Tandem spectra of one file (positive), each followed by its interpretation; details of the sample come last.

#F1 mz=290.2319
medium (5–20 %): 228.1674	210.1570	191.1429 [C13H19O+ (C2H13NO3 lost)]	173.1325 [C13H17+]	151.1117 [C10H15O+]	149.1325 [C11H17+]	123.0804	99.0440 [C5H7O2+]	85.0648 [C5H9O+]	71.0493 [C4H7O+]
very strong (> 50 %): 227.1642 [C13H23O3+ (C2H9NO lost)]	209.1536 [C13H21O2+ (C2H11NO2 lost)]	127.1117 [C8H15O+]	109.1012 [C8H13+]
What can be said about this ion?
Likely formula C15H28O4 ([M+NH4]+, ion C15H32NO4+). (p = 0.85). tR 2.2 min.

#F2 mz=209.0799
medium (5–20 %): 195.0608	181.0860 [C10H13O3+ (CO lost)]	151.0754 [C9H11O2+ (C2H2O2 lost)]	149.0962	149.0598 [C9H9O2+ (C2H4O2 lost)]	123.0804	121.0648 [C8H9O+ (C3H4O3 lost)]	109.0648 [C7H9O+]
strong (20–50 %): 209.0802 [C11H13O4+ (precursor)]	179.0340 [C9H7O4+ (C2H6 lost)]	166.0625 [C9H10O3+•]	125.0598 [C7H9O2+ (C4H4O2 lost)]
very strong (> 50 %): 194.0574 [C10H10O4+•]	178.0625 [C10H10O3+•]
What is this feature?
Tentative composition C11H13O4+. (p = 0.88). tR 1.6 min.

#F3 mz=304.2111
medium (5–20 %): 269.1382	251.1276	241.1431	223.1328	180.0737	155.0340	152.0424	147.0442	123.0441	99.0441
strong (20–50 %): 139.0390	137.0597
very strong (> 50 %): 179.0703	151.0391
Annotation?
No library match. No confident formula. By mass alone: 99.0441 C5H7O2+. tR 1.8 min.

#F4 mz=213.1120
medium (5–20 %): 195.0646	168.0738	167.1067 [C10H15O2+ (CH2O2 lost)]	149.0962 [C10H13O+ (CH2O2 + H2O lost)]	133.1012 [C10H13+ (CH4O4 lost)]	125.0598 [C7H9O2+ (C4H8O2 lost)]	107.0856 [C8H11+]	99.0441 [C5H7O2+]
strong (20–50 %): 195.1010 [C11H15O3+ (H2O lost)]	163.0754 [C10H11O2+ (CH6O2 lost)]	153.0911 [C9H13O2+ (C2H4O2 lost)]	135.0804	107.0492 [C7H7O+]
very strong (> 50 %): 167.0704 [C9H11O3+ (C2H6O lost)]
Which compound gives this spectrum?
Composition C11H17O4+; not identified further. This scan alone may not settle the call. (p = 0.97). tR 1.8 min.

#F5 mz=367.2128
weak (≤ 5 %): 309.1299	165.0909 [C10H13O2+]	137.0598 [C8H9O2+]	127.0754 [C7H11O2+]	123.0802	109.0647 [C7H9O+]	95.0491 [C6H7O+]
medium (5–20 %): 349.2002 [C20H29O5+ (H2O lost)]	349.1618	307.1514	251.0886	235.0940	99.0440 [C5H7O2+]
very strong (> 50 %): 367.2100 [C20H31O6+ (precursor)]
Which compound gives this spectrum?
Likely formula C20H30O6 ([M+H]+, ion C20H31O6+). This scan alone may not settle the call. (p = 0.75). tR 2.1 min.

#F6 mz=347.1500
medium (5–20 %): 164.0787	149.0597 [C9H9O2+]	127.1117 [C8H15O+]	99.0440 [C5H7O2+]
strong (20–50 %): 295.1890	181.0859 [C10H13O3+]	167.0703 [C9H11O3+]	163.0754 [C10H11O2+]	147.0440 [C9H7O2+]	138.0630	125.0597 [C7H9O2+]
very strong (> 50 %): 209.1172 [C12H17O3+]	175.0753 [C11H11O2+]	137.0597 [C8H9O2+]
Which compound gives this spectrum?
Likely formula C19H22O6 ([M+H]+, ion C19H23O6+). (p = 0.80). tR 2.1 min.

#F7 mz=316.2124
medium (5–20 %): 175.0966 [C8H15O4+]	165.0547 [C9H9O3+]	159.0654 [C7H11O4+]	153.0547 [C8H9O3+]	150.0631	125.0597 [C7H9O2+]	116.1071 [C6H14NO+]	105.0335 [C7H5O+]	99.0441 [C5H7O2+]	85.0285 [C4H5O2+]
strong (20–50 %): 316.2119 [C16H30NO5+ (precursor)]	216.1232 [C10H18NO4+]	87.0441 [C4H7O2+]
very strong (> 50 %): 149.0598 [C9H9O2+]
Identity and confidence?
Likely formula C16H29NO5 ([M+H]+, ion C16H30NO5+). This scan alone may not settle the call. (p = 0.87). tR 1.4 min.
Ranked candidates for C16H29NO5 [M+H]+: COC(=O)CCC(=O)OCCN1C(C)(C)CC(O)CC1(C)C: 40%; C=C(CC(=O)OC)OOCCN1C(C)(C)CC(O)CC1(C)C: 5%; COC(=O)CCC(=O)OCCN1C(C)(C)CCC(O)C1(C)C: 3%; other: 52%

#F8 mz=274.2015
weak (≤ 5 %): 169.0859
medium (5–20 %): 216.1312	125.0960	97.1011 [C7H13+]
strong (20–50 %): 274.2008 [C14H28NO4+ (precursor)]
very strong (> 50 %): 215.1278 [C11H19O4+ (C3H9N lost)]
Best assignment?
Likely formula C14H28NO4 ([M]+, ion C14H28NO4+). (p = 0.85). tR 1.9 min.
Ranked candidates for C14H28NO4 [M]+: 2-(8-carboxyoctanoyloxy)ethyl-trimethylazanium, C[N+](C)(C)CCOC(=O)CCCCCCCC(=O)O (in silico): 11%; other: 89%

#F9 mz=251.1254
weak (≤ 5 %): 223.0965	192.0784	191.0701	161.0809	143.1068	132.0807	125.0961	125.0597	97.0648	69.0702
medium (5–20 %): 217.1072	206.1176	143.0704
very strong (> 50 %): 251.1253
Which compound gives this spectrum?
Tentative composition C12H20NaO4+. tR 1.6 min.

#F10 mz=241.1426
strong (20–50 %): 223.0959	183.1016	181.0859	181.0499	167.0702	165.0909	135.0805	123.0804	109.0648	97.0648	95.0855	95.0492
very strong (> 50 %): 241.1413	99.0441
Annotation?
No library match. No confident formula. Mass differences fit C6H10O4 to 95.0855. By mass alone: 109.0648 C7H9O+, 99.0441 C5H7O2+, 97.0648 C6H9O+, 95.0855 C7H11+, 95.0492 C6H7O+. tR 1.4 min.

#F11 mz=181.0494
weak (≤ 5 %): 153.0546 [C8H9O3+ (CO lost)]	136.0755	135.0804	125.0597 [C7H9O2+ (C2O2 lost)]	110.0362 [C6H6O2+•]	97.0648 [C6H9O+ (C3O3 lost)]	95.0491 [C6H7O+ (C3H2O3 lost)]	93.0699 [C7H9+ (C2O4 lost)]	67.0545 [C5H7+]
medium (5–20 %): 171.0651	121.1011	85.0284 [C4H5O2+ (C5H4O2 lost)]	65.0389 [C5H5+]
very strong (> 50 %): 181.0495 [C9H9O4+ (precursor)]
Annotation?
Composition C9H9O4+; not identified further. Possibly formed in the source. (p = 1.00). tR 2.0 min.

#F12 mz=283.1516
weak (≤ 5 %): 205.1224 [C13H17O2+ (H7NaO3 lost)]	139.0753 [C8H11O2+]	127.1117 [C8H15O+]	125.0596 [C7H9O2+]	123.0804	111.0804 [C7H11O+]	109.0648 [C7H9O+]	95.0491 [C6H7O+]	71.0494 [C4H7O+]
medium (5–20 %): 266.1446	247.1326	99.0440 [C5H7O2+]
strong (20–50 %): 265.1411 [C13H22NaO4+ (H2O lost)]
very strong (> 50 %): 283.1511 [C13H24NaO5+ (precursor)]
Identity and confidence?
Likely formula C13H24O5 ([M+Na]+, ion C13H24NaO5+). This scan alone may not settle the call. (p = 0.78). tR 1.9 min.

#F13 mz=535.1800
weak (≤ 5 %): 525.7363	303.0840 [C14H16NaO6+]	283.1545 [C15H23O5+]	273.1104 [C14H18NaO4+]	203.0519 [C6H12NaO6+]	165.0542 [C9H9O3+]	139.0390 [C7H7O3+]	110.0671
medium (5–20 %): 374.1300	205.0470 [C9H10NaO4+]	140.0683	123.0441 [C7H7O2+]
strong (20–50 %): 373.1261 [C18H22NaO7+]
very strong (> 50 %): 535.1789 [C24H32NaO12+ (precursor)]
Which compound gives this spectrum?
Composition C24H32NaO12+; not identified further. This scan alone may not settle the call. (p = 0.92). tR 1.5 min.

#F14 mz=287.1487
medium (5–20 %): 211.0965 [C11H15O4+ (C3H8O2 lost)]	207.1381 [C13H19O2+ (CH4O4 lost)]	168.0736	149.0961 [C10H13O+]	135.0803	125.0598 [C7H9O2+]	99.0440 [C5H7O2+]	84.0445
strong (20–50 %): 213.1121 [C11H17O4+ (C3H6O2 lost)]	195.1015 [C11H15O3+ (C3H8O3 lost)]	107.0491 [C7H7O+]	59.0496 [C3H7O+]
very strong (> 50 %): 167.0703 [C9H11O3+]	163.0754
Annotation?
Likely formula C14H22O6 ([M+H]+, ion C14H23O6+). (p = 0.84). tR 1.9 min.
Ranked candidates for C14H22O6 [M+H]+: COc1cc(CCCO)cc(OC)c1OC(CO)CO: 13%; other: 87%

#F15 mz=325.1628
weak (≤ 5 %): 308.1540	271.1171	209.0811	193.0863	179.0703	161.0597 [C10H9O2+]	151.0753 [C9H11O2+]	149.0601 [C9H9O2+]	125.0598 [C7H9O2+]	123.0804	109.0648 [C7H9O+]
medium (5–20 %): 307.1509 [C15H24NaO5+ (H2O lost)]	97.0397
very strong (> 50 %): 325.1618 [C15H26NaO6+ (precursor)]
Annotation?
Tentative composition C15H26NaO6+. This scan alone may not settle the call. (p = 0.78). tR 1.7 min.

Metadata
Organism: Homo sapiens
Mass spectrometer: Q Exactive
Sample: material: oral cavity swab; method: C18 reverse phase, positive ESI, Q Exactive; extract: ethanol-water (9:1); time: day 3
